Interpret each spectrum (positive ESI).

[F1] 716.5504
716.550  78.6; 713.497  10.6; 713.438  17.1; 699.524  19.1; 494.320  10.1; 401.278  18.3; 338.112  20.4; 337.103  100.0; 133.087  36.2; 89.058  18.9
Ion formula probably C36H78NO12+. This scan alone may not settle the call. Retention time: 7.1 min.

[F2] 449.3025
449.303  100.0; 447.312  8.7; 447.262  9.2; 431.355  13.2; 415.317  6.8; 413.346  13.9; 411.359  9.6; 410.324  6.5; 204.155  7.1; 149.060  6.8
Not annotated. Retention time: 7.1 min.

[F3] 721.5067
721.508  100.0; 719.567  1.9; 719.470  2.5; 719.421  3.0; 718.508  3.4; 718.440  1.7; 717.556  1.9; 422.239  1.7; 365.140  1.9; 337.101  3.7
Ion formula probably C36H74NaO12+. This ion alone may not settle the call. Retention time: 7.1 min.

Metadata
Species: Homo sapiens
Acquired on: maXis
This injection: material: feces
Data set: Danone fermentation study
